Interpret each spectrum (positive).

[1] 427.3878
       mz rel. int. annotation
 118.0910       1.0
 123.1134       1.2
 126.0280       1.8
 153.0877       2.1
 243.0058       1.6
 268.2804       1.3
 285.1731       1.3
 324.3252     100.0 C21H42NO+
 324.7984       1.1
 325.3291      27.5
 326.3323       2.3
 331.6615       1.0
 385.1773       2.3
 410.2937       1.1
 427.3894      19.2 precursor
Interpretation: Tentatively carboxymethyl-dimethyl-[3-(octadecanoylamino)propyl]azanium, CCCCCCCCCCCCCCCCCC(=O)NCCC[N+](C)(C)CC(=O)[O-] or a related isomer (C25H50N2O3, [M+H]+). This scan alone may not settle the call. RT 6.4 min.
Structure candidates for C25H50N2O3 [M+H]+, most likely first: carboxymethyl-dimethyl-[3-(octadecanoylamino)propyl]azanium, CCCCCCCCCCCCCCCCCC(=O)NCCC[N+](C)(C)CC(=O)[O-]: 54% | CC(C)CCCCCCCCCCCCCCC(=O)NCCC[N+](C)(C)CC(=O)[O-]: 4% | something else: 42%

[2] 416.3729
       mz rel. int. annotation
 114.0919       4.9 C6H12NO+
 132.1027      15.1 C6H14NO2+
 150.1105       1.5
 167.1026       2.1
 267.2705       2.5
 311.2943      26.0 C20H39O2+
 312.2932       6.2
 313.3065       1.5
 315.2244       2.1
 342.0323       0.6
 343.1649       1.0
 363.0148       2.2
 395.1850       0.9
 401.2632       1.1
 406.2677       1.1
 416.3736     100.0 precursor
Interpretation: Ion C24H50NO4+, likely [M+H]+ of C24H49NO4; structure open. Class: Fatty Acyls. This scan alone may not settle the call. RT 6.5 min.
Structure candidates for C24H49NO4 [M+H]+, most likely first: CCCCCCCCCCCCCCCCCC(=O)OCCN(CCO)CCO: 28% | something else: 72%

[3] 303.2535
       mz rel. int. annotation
  86.0707      10.2
  95.0894      18.8
 109.0987       8.6
 123.1211      16.0
 137.1282       7.3
 199.1132       9.3
 211.2051      93.1 C14H27O+ (loss of C3H8O3)
 212.2041      30.7
 229.2129       8.7
 243.0656      11.0
 283.1994       6.1
 285.1712       7.8
 285.2409     100.0 C17H33O3+ (loss of H2O)
 286.2425      28.6
 289.6812       5.0
 303.2503      11.0 precursor
Interpretation: Tentatively the lipid MG 14:0 (C17H34O4, [M+H]+). This scan alone may not settle the call. RT 6.5 min.

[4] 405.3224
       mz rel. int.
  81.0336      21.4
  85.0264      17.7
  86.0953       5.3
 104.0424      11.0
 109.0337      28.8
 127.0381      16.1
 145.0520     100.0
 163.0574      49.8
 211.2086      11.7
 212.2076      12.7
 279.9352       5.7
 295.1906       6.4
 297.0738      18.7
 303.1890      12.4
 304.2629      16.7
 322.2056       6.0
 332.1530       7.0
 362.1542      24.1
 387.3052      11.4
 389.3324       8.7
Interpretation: Composition C22H45O6+; not identified further. This scan alone may not settle the call. Much of the strong signal is not assigned to this ion. RT 6.5 min.

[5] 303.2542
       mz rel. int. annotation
  85.1073      10.6
  95.0858      17.2  C7H11+
 109.1038       7.9
 111.1214       8.7
 133.0981       5.6
 173.1306       9.4
 174.1442       7.4
 193.1907       3.6
 194.1966       3.8
 211.2042     100.0 C14H27O+ (loss of C3H8O3)
 212.2084      24.4
 253.0670       6.6
 285.2411      69.7 C17H33O3+ (loss of H2O)
 286.2460      17.6
Interpretation: Tentatively the lipid MG 14:0 (C17H34O4, [M+H]+). This scan alone may not settle the call. RT 6.5 min.

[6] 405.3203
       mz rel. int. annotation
  85.0294      30.9 C4H5O2+
  97.0307      15.0
  99.0427      12.8 C5H7O2+
 109.0295      11.4 C6H5O2+
 124.0304       8.6
 127.0401      46.0
 133.0865       6.5
 145.0486     100.0 C6H9O4+
 145.8801       4.5
 146.0503      28.3
 147.0492       8.3
 163.0577      29.5
 205.0984      11.9
 208.9915       3.1
 225.2558       6.9 C16H33+
 325.2712       5.5 C20H37O3+ (loss of C2H8O3)
 326.2687       6.4
 372.2291       9.8
 403.2003       2.4
 403.2275       3.4
 403.2567       3.8
 403.2903       4.5
Interpretation: Tentative composition C22H45O6+. This ion alone may not settle the call. RT 6.5 min.

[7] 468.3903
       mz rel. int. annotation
  85.1010       2.4
  87.0358       1.6
  89.0602       8.3
  90.0611       1.9
  97.0974       1.7
 111.1180       4.4
 117.0919       2.7
 133.0861      16.3
 169.1995       1.6
 170.2009       1.8
 177.1097      10.9
 178.0450       2.2
 195.1208       1.4
 213.2181       1.3
 239.1449       2.7
 257.2441      10.7
 258.2494       1.9
 283.1739      15.0 C12H27O7+
 284.1785       2.9
 301.2703       2.3
 407.3378       3.4
 411.2331       1.4
 411.2924       1.3
 427.1992       1.4
 451.3619     100.0 C24H51O7+ (loss of NH3)
 452.3667      19.0
 453.3701       3.7
 468.3894      57.1 precursor
Interpretation: Ion C24H54NO7+, likely [M+NH4]+ of C24H50O7; structure open. This scan alone may not settle the call. RT 6.6 min.
Structure candidates for C24H50O7 [M+NH4]+, most likely first: Hexaethylene glycol monododecyl ether, CCCCCCCCCCCCOCCOCCOCCOCCOCCOCCO: 24% | something else: 76%

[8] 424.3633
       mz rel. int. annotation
  89.0595       4.1
  90.0653       1.9
  97.0976       2.2
 127.1399       1.2
 133.0872      12.8
 169.1976       2.0
 177.1127       5.9
 195.1257       2.9
 214.2215       1.6
 221.1404       2.9
 229.1435       4.4 C12H21O4+
 239.1467      18.6
 240.1475       4.0
 252.0669       1.5
 257.2480       7.8
 301.2742       3.4
 319.2979       1.9
 324.3458       2.4
 325.2640       2.9
 326.2632       1.8
 345.3008       3.8
 363.3166       1.2
 407.3364     100.0 C22H47O6+ (loss of NH3)
 408.2346       2.1
 408.3382      29.9
 409.3345       5.7
 410.3374       1.2
 424.3628      15.2 precursor
Interpretation: Likely Laureth-5, CCCCCCCCCCCCOCCOCCOCCOCCOCCO or a close isomer (C22H46O6, [M+NH4]+). This scan alone may not settle the call. RT 6.6 min.
Structure candidates for C22H46O6 [M+NH4]+, most likely first: Laureth-5, CCCCCCCCCCCCOCCOCCOCCOCCOCCO: 76% | something else: 24%

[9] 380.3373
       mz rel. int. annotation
 111.1173       3.6
 129.0954       2.7
 133.0896       6.8
 135.1080       2.6
 151.0981       2.2
 177.1122       6.9
 195.1213      14.5 C8H19O5+
 213.2197       2.5
 227.9207       1.9
 257.2532       2.1
 319.2606       1.6
 319.2887       4.1
 360.7600       1.4
 363.3119     100.0 C20H43O5+ (loss of NH3)
 364.3089      16.6
 365.3074       1.5
 380.3358       2.0 precursor
Interpretation: Likely 3,6,9,12-Tetraoxatetracosan-1-ol, CCCCCCCCCCCCOCCOCCOCCOCCO or a close isomer (C20H42O5, [M+NH4]+). Class: Organooxygen compounds. RT 6.6 min.
Structure candidates for C20H42O5 [M+NH4]+, most likely first: 3,6,9,12-Tetraoxatetracosan-1-ol, CCCCCCCCCCCCOCCOCCOCCOCCO: 84% | something else: 16%

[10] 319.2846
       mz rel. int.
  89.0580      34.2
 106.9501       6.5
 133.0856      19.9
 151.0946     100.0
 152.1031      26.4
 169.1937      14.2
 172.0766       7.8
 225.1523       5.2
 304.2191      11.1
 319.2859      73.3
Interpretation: Composition C18H39O4+; not identified further. This scan alone may not settle the call. Much of the strong signal is not assigned to this ion. RT 6.7 min.

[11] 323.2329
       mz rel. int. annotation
  98.9837     100.0  H4O4P+
 125.0324      12.2
 127.1450      14.7
 207.1784      13.7
 307.2111       3.3
 307.2683      11.5
 321.2400      19.3
Interpretation: Tentative composition C16H36O4P+. Class: Organic phosphoric acids and derivatives. RT 6.7 min.
Structure candidates for C16H35O4P [M+H]+, most likely first: Bis(2-ethylhexyl) phosphate, CCCCC(CC)COP(=O)(O)OCC(CC)CCCC: 15% | something else: 85%

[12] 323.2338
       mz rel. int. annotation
  98.9849     100.0  H4O4P+
 101.9304       3.7
 297.0452       9.3
 307.2476       5.0
 321.1180      17.5
 321.2440      10.1
Interpretation: [M+H]+ of C16H35O4P; best candidate, uncertain: Bis(2-ethylhexyl) phosphate, CCCCC(CC)COP(=O)(O)OCC(CC)CCCC. Class: Organic phosphoric acids and derivatives. RT 6.7 min.
Structure candidates for C16H35O4P [M+H]+, most likely first: Bis(2-ethylhexyl) phosphate, CCCCC(CC)COP(=O)(O)OCC(CC)CCCC: 52% | something else: 48%

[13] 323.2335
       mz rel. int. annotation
  97.1011      18.4  C7H13+
  98.9839     100.0  H4O4P+
 183.1171       8.8
 195.1701       7.5
 223.0577      10.7
 276.2238      10.1
 309.2308       7.9
 321.2234       2.4
Interpretation: Ion C16H36O4P+, likely [M+H]+ of C16H35O4P; structure open. Class: Organic phosphoric acids and derivatives. RT 6.7 min.
Structure candidates for C16H35O4P [M+H]+, most likely first: Bis(2-ethylhexyl) phosphate, CCCCC(CC)COP(=O)(O)OCC(CC)CCCC: 35% | something else: 65%

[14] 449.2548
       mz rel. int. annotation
  99.0838       6.2
 173.0945       4.5
 175.1087      10.7
 212.1475       6.0
 227.1779       7.4
 286.2835       7.1
 292.2643       8.9
 347.3304       5.0
 369.2994     100.0 C20H42NaO4+ (loss of SO3)
 370.3041      11.1
 371.2945       4.8
 371.9812       3.3
 372.9382       1.6
 413.3396       5.6
 449.2599       7.9
Interpretation: Likely 2-[2-(2-tetradecoxyethoxy)ethoxy]ethyl hydrogen sulfate, CCCCCCCCCCCCCCOCCOCCOCCOS(=O)(=O)O or a close isomer (C20H42O7S, [M+Na]+). Class: Organic sulfuric acids and derivatives. RT 6.7 min.
Structure candidates for C20H42O7S [M+Na]+, most likely first: 2-[2-(2-tetradecoxyethoxy)ethoxy]ethyl hydrogen sulfate, CCCCCCCCCCCCCCOCCOCCOCCOS(=O)(=O)O: 75% | something else: 25%

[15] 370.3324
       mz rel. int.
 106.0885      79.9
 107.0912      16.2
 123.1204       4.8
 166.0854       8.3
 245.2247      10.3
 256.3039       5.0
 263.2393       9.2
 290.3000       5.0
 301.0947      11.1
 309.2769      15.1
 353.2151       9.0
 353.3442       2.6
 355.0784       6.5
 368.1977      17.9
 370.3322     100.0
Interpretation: Tentative composition C22H44NO3+. RT 6.8 min.

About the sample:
Species: Homo sapiens
Acquired on: maXis
Preparation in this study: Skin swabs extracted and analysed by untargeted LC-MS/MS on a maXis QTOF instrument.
Material: skin swab
Clinical group: healthy
Project: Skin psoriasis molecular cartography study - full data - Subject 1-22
Tags: Skin, Psoriasis
